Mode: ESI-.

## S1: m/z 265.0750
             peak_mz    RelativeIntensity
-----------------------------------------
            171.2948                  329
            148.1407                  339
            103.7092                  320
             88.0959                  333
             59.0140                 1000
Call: Tentative composition C10H17O6S-. This scan alone may not settle the call. Much of the strong signal is not assigned to this ion. It comes off at 10.3 min. CE 77.

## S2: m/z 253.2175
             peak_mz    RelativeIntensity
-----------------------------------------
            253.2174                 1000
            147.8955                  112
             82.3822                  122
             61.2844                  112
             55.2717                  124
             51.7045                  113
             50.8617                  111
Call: Composition C16H29O2-; not identified further. This scan alone may not settle the call. It comes off at 10.3 min. CE 77.

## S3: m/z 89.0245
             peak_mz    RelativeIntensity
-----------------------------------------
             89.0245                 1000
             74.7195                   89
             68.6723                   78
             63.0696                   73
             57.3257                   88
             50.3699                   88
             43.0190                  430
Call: Composition C3H5O3-; not identified further. This scan alone may not settle the call. Confidence 0.98. It comes off at 10.3 min. CE 77.

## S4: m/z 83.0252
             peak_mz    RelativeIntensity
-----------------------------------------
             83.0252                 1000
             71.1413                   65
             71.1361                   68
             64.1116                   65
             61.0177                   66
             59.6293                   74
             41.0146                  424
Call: Likely formula C3H4N2O ([M-H]-, ion C3H3N2O-). This scan alone may not settle the call. Confidence 0.92. It comes off at 10.3 min. CE 77.
Structure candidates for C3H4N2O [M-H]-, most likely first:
- N-cyanoacetamide, CC(=O)NC#N (0.38)
- none of these (0.62)

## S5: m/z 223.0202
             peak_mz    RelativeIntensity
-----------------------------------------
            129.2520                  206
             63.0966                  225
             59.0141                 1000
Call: Likely salt cluster ion: C6H9O6Na2-. This scan alone may not settle the call. Confidence 0.95. It comes off at 10.3 min. CE 77.

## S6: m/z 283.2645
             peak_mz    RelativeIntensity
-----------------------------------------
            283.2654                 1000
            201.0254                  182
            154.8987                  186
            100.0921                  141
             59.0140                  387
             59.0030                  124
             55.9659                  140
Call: Likely formula C18H36O2 ([M-H]-, ion C18H35O2-). It comes off at 10.3 min. CE 77.

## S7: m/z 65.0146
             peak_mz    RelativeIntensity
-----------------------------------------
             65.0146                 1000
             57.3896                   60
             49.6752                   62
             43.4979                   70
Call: Tentative composition C3HN2-. This scan alone may not settle the call. It comes off at 10.3 min. CE 77.

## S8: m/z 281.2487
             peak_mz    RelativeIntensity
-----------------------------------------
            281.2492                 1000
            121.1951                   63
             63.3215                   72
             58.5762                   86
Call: Tentative composition C18H33O2-. This scan alone may not settle the call. It comes off at 10.3 min. CE 77.

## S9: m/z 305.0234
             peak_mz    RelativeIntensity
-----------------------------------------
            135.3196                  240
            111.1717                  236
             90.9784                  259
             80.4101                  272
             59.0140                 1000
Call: Likely salt cluster ion: C8H12O8Na3-. This scan alone may not settle the call. Confidence 0.95. It comes off at 10.3 min. CE 77.

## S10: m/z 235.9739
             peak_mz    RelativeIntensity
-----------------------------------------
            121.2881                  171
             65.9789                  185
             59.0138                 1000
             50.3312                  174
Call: Reads as inorganic or metal-containing ion. This scan alone may not settle the call. Confidence 0.78. It comes off at 10.3 min. CE 77.

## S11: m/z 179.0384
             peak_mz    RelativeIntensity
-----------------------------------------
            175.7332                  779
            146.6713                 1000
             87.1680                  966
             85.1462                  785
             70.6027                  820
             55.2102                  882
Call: Tentative composition C6H11O4S-. This scan alone may not settle the call. Much of the strong signal is not assigned to this ion. It comes off at 10.3 min. CE 77.

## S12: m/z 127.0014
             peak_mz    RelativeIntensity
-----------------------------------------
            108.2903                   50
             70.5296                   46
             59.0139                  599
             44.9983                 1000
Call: Likely salt cluster ion: C3H4O4Na-. Confidence 0.97. It comes off at 10.3 min. CE 77.

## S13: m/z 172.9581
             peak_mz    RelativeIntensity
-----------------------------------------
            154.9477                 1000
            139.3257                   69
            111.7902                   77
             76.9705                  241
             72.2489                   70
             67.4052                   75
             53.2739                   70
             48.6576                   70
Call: Composition C2H5O5S2-; not identified further. This scan alone may not settle the call. Confidence 0.92. It comes off at 10.3 min. CE 77.

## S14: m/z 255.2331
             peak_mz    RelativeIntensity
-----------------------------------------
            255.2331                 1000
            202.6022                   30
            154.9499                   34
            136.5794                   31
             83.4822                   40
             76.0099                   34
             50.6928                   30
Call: Composition C16H31O2-; not identified further. This scan alone may not settle the call. It comes off at 10.3 min. CE 77.

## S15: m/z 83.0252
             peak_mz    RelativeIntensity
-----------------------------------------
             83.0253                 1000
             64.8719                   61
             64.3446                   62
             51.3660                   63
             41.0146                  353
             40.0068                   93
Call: Likely formula C3H4N2O ([M-H]-, ion C3H3N2O-). Confidence 0.98. It comes off at 10.3 min. CE 77.
Structure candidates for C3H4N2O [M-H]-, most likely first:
- N-cyanoacetamide, CC(=O)NC#N (0.45)
- none of these (0.55)

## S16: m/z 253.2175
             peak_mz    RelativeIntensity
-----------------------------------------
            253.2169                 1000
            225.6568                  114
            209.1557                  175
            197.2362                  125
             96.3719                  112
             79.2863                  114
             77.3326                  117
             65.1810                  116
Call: Composition C16H29O2-; not identified further. This scan alone may not settle the call. It comes off at 10.3 min. CE 77.

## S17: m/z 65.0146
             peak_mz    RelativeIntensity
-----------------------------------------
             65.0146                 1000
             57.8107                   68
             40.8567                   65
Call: Composition C3HN2-; not identified further. This scan alone may not settle the call. It comes off at 10.4 min. CE 77.

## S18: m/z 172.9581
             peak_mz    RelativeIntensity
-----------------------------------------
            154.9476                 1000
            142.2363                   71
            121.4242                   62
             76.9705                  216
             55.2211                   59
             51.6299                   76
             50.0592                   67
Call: Composition C2H5O5S2-; not identified further. This scan alone may not settle the call. Confidence 0.92. It comes off at 10.4 min. CE 77.

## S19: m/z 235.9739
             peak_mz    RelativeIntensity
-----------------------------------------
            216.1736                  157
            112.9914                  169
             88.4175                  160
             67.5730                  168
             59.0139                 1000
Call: Reads as inorganic or metal-containing ion. This scan alone may not settle the call. Confidence 0.78. It comes off at 10.4 min. CE 77.

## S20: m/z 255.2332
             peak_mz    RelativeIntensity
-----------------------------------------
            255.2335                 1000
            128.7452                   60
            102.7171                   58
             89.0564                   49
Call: Composition C16H31O2-; not identified further. This scan alone may not settle the call. It comes off at 10.4 min. CE 77.

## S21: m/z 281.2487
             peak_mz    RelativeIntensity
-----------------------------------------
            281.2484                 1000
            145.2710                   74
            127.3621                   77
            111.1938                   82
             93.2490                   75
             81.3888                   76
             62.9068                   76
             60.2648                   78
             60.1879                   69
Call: Tentative composition C18H33O2-. This scan alone may not settle the call. It comes off at 10.4 min. CE 77.

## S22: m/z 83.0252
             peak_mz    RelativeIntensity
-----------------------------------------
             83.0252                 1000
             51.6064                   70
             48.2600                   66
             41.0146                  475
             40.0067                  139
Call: Likely formula C3H4N2O ([M-H]-, ion C3H3N2O-). Confidence 0.98. It comes off at 10.4 min. CE 77.
Structure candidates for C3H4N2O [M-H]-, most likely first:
- N-cyanoacetamide, CC(=O)NC#N (0.45)
- none of these (0.55)

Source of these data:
MS platform: Thermo Orbitrap Exploris 240
Run type: pooled QC
Run details: material: Bacterial cells
Data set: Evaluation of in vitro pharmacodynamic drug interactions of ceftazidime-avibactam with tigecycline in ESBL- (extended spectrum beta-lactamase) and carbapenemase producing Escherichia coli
